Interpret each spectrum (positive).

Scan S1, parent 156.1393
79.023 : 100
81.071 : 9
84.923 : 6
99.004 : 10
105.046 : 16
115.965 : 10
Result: Best ion formula, uncertain: C9H18NO+. Some main peaks are unassigned, so the spectrum may be mixed. RT = 2.7 min

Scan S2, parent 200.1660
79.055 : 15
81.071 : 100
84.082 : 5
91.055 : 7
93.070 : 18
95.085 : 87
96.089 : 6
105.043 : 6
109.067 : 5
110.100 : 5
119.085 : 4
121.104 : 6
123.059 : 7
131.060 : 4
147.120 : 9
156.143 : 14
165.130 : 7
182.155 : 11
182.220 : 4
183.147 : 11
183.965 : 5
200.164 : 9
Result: Best ion formula, uncertain: C11H22NO2+. (p = 0.82). RT = 2.7 min.
Structure candidates, most likely first: 11-oxoundecanamide, NC(=O)CCCCCCCCCC=O as [M+H]+ (19%) | Isobornyl formate, CC1(C)C2CCC1(C)C(OC=O)C2 as [M+NH4]+ (4%) | 10-oxoundecanamide, CC(=O)CCCCCCCCC(N)=O as [M+H]+ (4%) | none of these (73%)
Annotated peaks: m/z 200.164 C11H22NO2+ precursor | m/z 182.155 C11H20NO+ (H2O lost) | m/z 119.085 C9H11+ (C2H11NO2 lost) | m/z 95.085 C7H11+ (C4H11NO2 lost) | m/z 93.070 C7H9+ (C4H13NO2 lost) | m/z 91.055 C7H7+ (C4H15NO2 lost) | m/z 84.082 C5H10N+ (C6H12O2 lost) | m/z 81.071 C6H9+ (C5H13NO2 lost) | m/z 79.055 C6H7+ (C5H15NO2 lost)

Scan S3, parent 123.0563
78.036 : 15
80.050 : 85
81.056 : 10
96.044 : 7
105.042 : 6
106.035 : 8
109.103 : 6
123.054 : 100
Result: [M+H]+ of C6H6N2O, probably Nicotinamide, NC(=O)c1cccnc1. Likely class: Pyridines and derivatives. (p = 0.89). RT = 2.7 min.
Structure candidates for C6H6N2O [M+H]+, most likely first: Nicotinamide, NC(=O)c1cccnc1 (89%) | none of these (11%)
Annotated peaks: m/z 123.054 C6H7N2O+ precursor | m/z 96.044 C5H6NO+ (HCN lost) | m/z 80.050 C5H6N+ (HNCO lost) | m/z 78.036 C5H4N+ (CH3NO lost)

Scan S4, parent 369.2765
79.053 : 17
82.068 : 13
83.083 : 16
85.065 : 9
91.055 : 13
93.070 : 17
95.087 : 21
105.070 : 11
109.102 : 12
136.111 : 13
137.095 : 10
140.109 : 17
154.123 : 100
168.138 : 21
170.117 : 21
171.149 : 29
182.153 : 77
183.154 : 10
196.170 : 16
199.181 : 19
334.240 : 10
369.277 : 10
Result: Best ion formula, uncertain: C20H37N2O4+. This scan alone may not settle the call. (p = 0.69). RT = 2.8 min.
Structure candidates for C20H36N2O4 [M+H]+, most likely first: NCC1(CC(=O)OCCOC(=O)CC2(CN)CCCCC2)CCCCC1 (24%) | none of these (76%)
Annotated peaks: m/z 369.277 C20H37N2O4+ precursor | m/z 334.240 C20H32NO3+ (H2O + NH3 lost) | m/z 199.181 C11H23N2O+ (C9H14O3 lost) | m/z 196.170 C12H22NO+ (C8H15NO3 lost) | m/z 182.153 C11H20NO+ (C9H17NO3 lost) | m/z 171.149 C9H19N2O+ (C11H18O3 lost) | m/z 170.117 C9H16NO2+ (C11H21NO2 lost) | m/z 168.138 C10H18NO+ | m/z 154.123 C9H16NO+ | m/z 137.095 C9H13O+ | m/z 136.111 C9H14N+ | m/z 109.102 C8H13+ | m/z 105.070 C8H9+ | m/z 95.087 C7H11+ | m/z 93.070 C7H9+ | m/z 91.055 C7H7+ | m/z 85.065 C5H9O+ | m/z 79.053 C6H7+

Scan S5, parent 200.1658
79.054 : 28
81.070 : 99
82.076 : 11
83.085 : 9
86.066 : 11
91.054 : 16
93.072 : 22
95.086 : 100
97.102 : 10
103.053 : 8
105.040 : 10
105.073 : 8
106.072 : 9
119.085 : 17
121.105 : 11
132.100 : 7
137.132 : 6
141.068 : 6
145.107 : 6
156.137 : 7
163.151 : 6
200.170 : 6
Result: Best ion formula, uncertain: C11H22NO2+. (p = 0.87). RT = 2.8 min.
Annotated peaks: m/z 156.137 C9H18NO+ (C2H4O lost) | m/z 137.132 C10H17+ (CH5NO2 lost) | m/z 119.085 C9H11+ (C2H11NO2 lost) | m/z 103.053 C8H7+ (C3H15NO2 lost) | m/z 97.102 C7H13+ (C4H9NO2 lost) | m/z 95.086 C7H11+ (C4H11NO2 lost) | m/z 93.072 C7H9+ (C4H13NO2 lost) | m/z 91.054 C7H7+ (C4H15NO2 lost) | m/z 83.085 C6H11+ (C5H11NO2 lost) | m/z 81.070 C6H9+ (C5H13NO2 lost) | m/z 79.054 C6H7+ (C5H15NO2 lost)

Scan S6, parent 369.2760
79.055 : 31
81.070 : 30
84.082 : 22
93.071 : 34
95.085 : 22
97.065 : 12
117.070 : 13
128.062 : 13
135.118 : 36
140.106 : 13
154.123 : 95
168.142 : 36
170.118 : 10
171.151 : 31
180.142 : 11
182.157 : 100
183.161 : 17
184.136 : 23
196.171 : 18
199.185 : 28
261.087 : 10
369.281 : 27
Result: Best ion formula, uncertain: C20H37N2O4+. This scan alone may not settle the call. (p = 0.71). RT = 2.8 min.
Structure candidates for C20H36N2O4 [M+H]+, most likely first: NCC1(CC(=O)OCCOC(=O)CC2(CN)CCCCC2)CCCCC1 (24%) | none of these (76%)
Annotated peaks: m/z 196.171 C12H22NO+ (C8H15NO3 lost) | m/z 184.136 C10H18NO2+ (C10H19NO2 lost) | m/z 171.151 C9H19N2O+ (C11H18O3 lost) | m/z 170.118 C9H16NO2+ (C11H21NO2 lost) | m/z 154.123 C9H16NO+ | m/z 140.106 C8H14NO+ | m/z 135.118 C10H15+ | m/z 117.070 C9H9+ | m/z 97.065 C6H9O+ | m/z 95.085 C7H11+ | m/z 93.071 C7H9+ | m/z 84.082 C5H10N+ | m/z 81.070 C6H9+ | m/z 79.055 C6H7+

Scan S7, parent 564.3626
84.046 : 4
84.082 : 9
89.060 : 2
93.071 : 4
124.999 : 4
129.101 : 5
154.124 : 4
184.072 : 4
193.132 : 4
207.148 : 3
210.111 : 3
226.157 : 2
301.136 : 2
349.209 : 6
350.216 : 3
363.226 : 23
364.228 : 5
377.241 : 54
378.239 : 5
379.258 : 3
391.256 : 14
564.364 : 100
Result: By mass alone: 93.071 C7H9+, 84.082 C5H10N+, 84.046 C4H6NO+. Formula: undetermined. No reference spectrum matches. RT = 2.8 min

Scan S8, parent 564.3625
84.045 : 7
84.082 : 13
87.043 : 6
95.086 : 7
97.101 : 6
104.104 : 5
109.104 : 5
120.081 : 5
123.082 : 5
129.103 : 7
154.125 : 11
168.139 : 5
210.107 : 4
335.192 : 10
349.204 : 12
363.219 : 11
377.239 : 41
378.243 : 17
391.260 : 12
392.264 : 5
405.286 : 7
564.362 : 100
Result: By mass alone: 97.101 C7H13+, 87.043 C4H7O2+, 84.082 C5H10N+. Formula: undetermined. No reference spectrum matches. RT = 2.8 min

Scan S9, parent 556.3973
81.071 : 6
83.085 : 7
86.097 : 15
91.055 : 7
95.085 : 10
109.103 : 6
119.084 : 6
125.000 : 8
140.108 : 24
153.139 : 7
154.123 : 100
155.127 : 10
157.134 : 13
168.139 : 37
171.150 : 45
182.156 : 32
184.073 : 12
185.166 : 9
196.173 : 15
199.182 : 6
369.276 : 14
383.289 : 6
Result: Best ion formula, uncertain: C29H54N3O7+. (p = 0.65). RT = 2.9 min.
Annotated peaks: m/z 383.289 C21H39N2O4+ (C8H15NO3 lost) | m/z 369.276 C20H37N2O4+ (C9H17NO3 lost) | m/z 199.182 C11H23N2O+ | m/z 185.166 C10H21N2O+ | m/z 184.073 C7H10N3O3+ | m/z 182.156 C11H20NO+ | m/z 171.150 C9H19N2O+ | m/z 168.139 C10H18NO+ | m/z 157.134 C8H17N2O+ | m/z 154.123 C9H16NO+ | m/z 153.139 C9H17N2+ | m/z 140.108 C8H14NO+ | m/z 125.000 C4HN2O3+ | m/z 119.084 C9H11+ | m/z 109.103 C8H13+ | m/z 95.085 C7H11+ | m/z 91.055 C7H7+ | m/z 86.097 C5H12N+ | m/z 83.085 C6H11+ | m/z 81.071 C6H9+

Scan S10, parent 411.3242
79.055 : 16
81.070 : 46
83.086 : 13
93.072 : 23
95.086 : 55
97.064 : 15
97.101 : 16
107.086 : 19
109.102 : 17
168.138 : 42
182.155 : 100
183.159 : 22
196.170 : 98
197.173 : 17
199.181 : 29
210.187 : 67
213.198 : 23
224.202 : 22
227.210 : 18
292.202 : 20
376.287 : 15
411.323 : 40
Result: Neutral losses: H2O + NH3 to 376.287. By mass alone: 109.102 C8H13+, 97.101 C7H13+, 95.086 C7H11+, 83.086 C6H11+. Formula candidates: C23H43N2O4+ (88% of fragment height). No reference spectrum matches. RT = 3.0 min

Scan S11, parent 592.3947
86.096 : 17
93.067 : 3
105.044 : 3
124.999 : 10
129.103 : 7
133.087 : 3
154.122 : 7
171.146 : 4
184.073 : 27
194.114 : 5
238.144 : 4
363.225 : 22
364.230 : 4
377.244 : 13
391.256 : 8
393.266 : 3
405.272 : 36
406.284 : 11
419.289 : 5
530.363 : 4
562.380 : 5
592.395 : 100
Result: Neutral losses: CH2O to 562.380. By mass alone: 86.096 C5H12N+. Formula: undetermined. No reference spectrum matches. RT = 3.0 min

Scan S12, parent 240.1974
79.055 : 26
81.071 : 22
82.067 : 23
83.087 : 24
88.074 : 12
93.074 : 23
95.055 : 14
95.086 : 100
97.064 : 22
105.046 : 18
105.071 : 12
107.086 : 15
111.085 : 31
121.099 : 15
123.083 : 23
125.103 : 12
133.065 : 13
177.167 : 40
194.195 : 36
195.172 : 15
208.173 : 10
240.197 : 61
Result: Best ion formula, uncertain: C14H26NO2+. RT = 3.0 min

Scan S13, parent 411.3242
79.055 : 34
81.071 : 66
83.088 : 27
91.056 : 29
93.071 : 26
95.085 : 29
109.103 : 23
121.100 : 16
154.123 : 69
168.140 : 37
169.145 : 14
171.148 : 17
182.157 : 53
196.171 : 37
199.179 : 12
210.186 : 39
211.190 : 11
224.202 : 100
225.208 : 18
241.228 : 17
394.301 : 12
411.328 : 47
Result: Neutral losses: NH3 to 394.301. By mass alone: 93.071 C7H9+, 83.088 C6H11+, 81.071 C6H9+, 79.055 C6H7+. Formula candidates: C23H43N2O4+ (86% of fragment height). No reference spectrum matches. RT = 3.0 min

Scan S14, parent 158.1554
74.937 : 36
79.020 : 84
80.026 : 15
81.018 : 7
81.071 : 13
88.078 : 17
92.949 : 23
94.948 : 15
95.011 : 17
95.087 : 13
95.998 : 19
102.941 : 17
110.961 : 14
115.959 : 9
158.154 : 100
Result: Composition C9H20NO+; not identified further. Some main peaks are unassigned, so the spectrum may be mixed. RT = 3.0 min

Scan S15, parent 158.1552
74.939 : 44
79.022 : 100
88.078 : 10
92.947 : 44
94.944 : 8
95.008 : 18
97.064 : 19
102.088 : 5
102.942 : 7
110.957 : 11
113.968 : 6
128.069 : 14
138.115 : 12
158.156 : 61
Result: Composition C9H20NO+; not identified further. Some main peaks are unassigned, so the spectrum may be mixed. RT = 3.1 min

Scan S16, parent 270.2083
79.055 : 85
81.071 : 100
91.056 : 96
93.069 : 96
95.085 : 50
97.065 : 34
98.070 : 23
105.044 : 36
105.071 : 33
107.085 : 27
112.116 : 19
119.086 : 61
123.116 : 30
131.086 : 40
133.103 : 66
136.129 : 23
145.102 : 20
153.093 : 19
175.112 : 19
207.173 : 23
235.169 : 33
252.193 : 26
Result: Best ion formula, uncertain: C15H28NO3+. (p = 0.88). RT = 3.1 min.
Annotated peaks: m/z 235.169 C15H23O2+ (H2O + NH3 lost) | m/z 207.173 C14H23O+ (CH5NO2 lost) | m/z 175.112 C12H15O+ (C3H13NO2 lost) | m/z 145.102 C11H13+ (C4H15NO3 lost) | m/z 133.103 C10H13+ (C5H15NO3 lost) | m/z 131.086 C10H11+ (C5H17NO3 lost) | m/z 123.116 C9H15+ (C6H13NO3 lost) | m/z 119.086 C9H11+ (C6H17NO3 lost) | m/z 107.085 C8H11+ (C7H17NO3 lost) | m/z 105.071 C8H9+ (C7H19NO3 lost) | m/z 97.065 C6H9O+ (C9H19NO2 lost) | m/z 95.085 C7H11+ (C8H17NO3 lost) | m/z 93.069 C7H9+ (C8H19NO3 lost) | m/z 91.056 C7H7+ (C8H21NO3 lost) | m/z 81.071 C6H9+ (C9H19NO3 lost) | m/z 79.055 C6H7+ (C9H21NO3 lost)

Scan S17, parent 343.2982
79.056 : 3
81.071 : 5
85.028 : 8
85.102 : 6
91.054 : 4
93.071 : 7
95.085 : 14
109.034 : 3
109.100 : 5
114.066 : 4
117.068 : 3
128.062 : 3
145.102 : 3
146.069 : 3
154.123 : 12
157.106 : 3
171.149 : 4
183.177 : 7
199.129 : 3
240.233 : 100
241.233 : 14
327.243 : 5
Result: Best ion formula, uncertain: C19H39N2O3+. Likely class: Carboxylic acids and derivatives. (p = 0.90). RT = 3.1 min.
Annotated peaks: m/z 240.233 C15H30NO+ (C4H9NO2 lost) | m/z 183.177 C12H23O+ (C7H16N2O2 lost) | m/z 154.123 C9H16NO+ (C10H23NO2 lost) | m/z 109.100 C8H13+ | m/z 95.085 C7H11+ | m/z 93.071 C7H9+ | m/z 91.054 C7H7+ | m/z 85.102 C6H13+ | m/z 85.028 C4H5O2+ | m/z 81.071 C6H9+

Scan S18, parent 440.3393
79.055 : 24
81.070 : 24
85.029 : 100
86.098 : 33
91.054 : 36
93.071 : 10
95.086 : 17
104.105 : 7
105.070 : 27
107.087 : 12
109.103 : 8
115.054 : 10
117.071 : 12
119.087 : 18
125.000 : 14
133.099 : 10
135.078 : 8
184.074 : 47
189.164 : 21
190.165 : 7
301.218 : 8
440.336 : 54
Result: By mass alone: 117.071 C9H9+, 109.103 C8H13+, 107.087 C8H11+, 104.105 C5H14NO+, 93.071 C7H9+, 86.098 C5H12N+, 79.055 C6H7+. Formula: undetermined. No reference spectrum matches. RT = 3.1 min

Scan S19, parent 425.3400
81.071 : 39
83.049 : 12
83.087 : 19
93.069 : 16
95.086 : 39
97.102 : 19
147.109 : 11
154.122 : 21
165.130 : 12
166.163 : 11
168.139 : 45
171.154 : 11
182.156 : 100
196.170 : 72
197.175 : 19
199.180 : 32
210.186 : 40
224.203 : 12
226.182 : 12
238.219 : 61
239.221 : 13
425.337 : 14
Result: By mass alone: 97.102 C7H13+, 83.087 C6H11+, 81.071 C6H9+. Formula candidates: C24H45N2O4+ (83% of fragment height). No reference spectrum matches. RT = 3.1 min

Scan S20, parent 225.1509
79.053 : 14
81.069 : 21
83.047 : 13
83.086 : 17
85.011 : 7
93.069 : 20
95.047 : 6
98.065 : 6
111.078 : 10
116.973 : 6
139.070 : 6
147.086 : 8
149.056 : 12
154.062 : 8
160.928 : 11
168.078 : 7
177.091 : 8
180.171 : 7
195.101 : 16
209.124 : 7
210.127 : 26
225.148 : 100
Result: Best ion formula, uncertain: C13H21O3+. This scan alone may not settle the call. RT = 3.1 min

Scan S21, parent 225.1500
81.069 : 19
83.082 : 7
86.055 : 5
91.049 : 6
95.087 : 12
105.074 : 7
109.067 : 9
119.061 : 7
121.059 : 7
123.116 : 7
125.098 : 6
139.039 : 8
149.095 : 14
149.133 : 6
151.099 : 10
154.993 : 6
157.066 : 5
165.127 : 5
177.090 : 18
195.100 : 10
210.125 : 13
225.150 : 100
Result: Best ion formula, uncertain: C13H21O3+. (p = 0.58). RT = 3.2 min.
Annotated peaks: m/z 225.150 C13H21O3+ precursor | m/z 195.100 C11H15O3+ (C2H6 lost) | m/z 177.090 C11H13O2+ (C2H8O lost) | m/z 165.127 C11H17O+ (C2H4O2 lost) | m/z 149.133 C11H17+ (C2H4O3 lost) | m/z 149.095 C10H13O+ (C3H8O2 lost) | m/z 139.039 C7H7O3+ (C6H14 lost) | m/z 125.098 C8H13O+ (C5H8O2 lost) | m/z 123.116 C9H15+ (C4H6O3 lost) | m/z 95.087 C7H11+ (C6H10O3 lost) | m/z 81.069 C6H9+ (C7H12O3 lost)

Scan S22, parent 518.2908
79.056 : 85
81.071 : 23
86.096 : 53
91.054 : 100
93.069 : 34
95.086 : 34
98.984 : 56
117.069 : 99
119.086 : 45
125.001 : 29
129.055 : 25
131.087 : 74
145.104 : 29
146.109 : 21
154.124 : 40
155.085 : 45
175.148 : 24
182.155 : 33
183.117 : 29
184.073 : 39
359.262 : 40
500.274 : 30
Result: Best ion formula, uncertain: C25H45NO8P+. Another ion of the same compound would help confirm this. (p = 0.65). RT = 3.2 min.
Annotated peaks: m/z 500.274 C25H43NO7P+ (H2O lost) | m/z 359.262 C23H35O3+ (C2H10NO5P lost) | m/z 184.073 C5H15NO4P+ | m/z 183.117 C14H15+ | m/z 182.155 C11H20NO+ | m/z 175.148 C13H19+ | m/z 154.124 C9H16NO+ | m/z 131.087 C10H11+ | m/z 129.055 C6H9O3+ | m/z 125.001 C2H6O4P+ | m/z 119.086 C9H11+ | m/z 117.069 C9H9+ | m/z 98.984 H4O4P+ | m/z 95.086 C7H11+ | m/z 93.069 C7H9+ | m/z 91.054 C7H7+ | m/z 86.096 C5H12N+ | m/z 81.071 C6H9+ | m/z 79.056 C6H7+

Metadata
Sample origin: Mus musculus
Instrument: maXis
Study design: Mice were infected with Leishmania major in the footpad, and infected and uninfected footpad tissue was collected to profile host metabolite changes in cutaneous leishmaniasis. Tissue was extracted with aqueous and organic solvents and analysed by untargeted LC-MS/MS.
Preparation in this study: Tissue homogenized with a bead in 50% methanol (aqueous), then 3:1 dichloromethane:methanol (organic). Kinetex C8 column, water/acetonitrile with 0.1% formic acid, maXis Impact HD QTOF, positive mode, data-dependent MS/MS.
Material: footpad tissue
Project: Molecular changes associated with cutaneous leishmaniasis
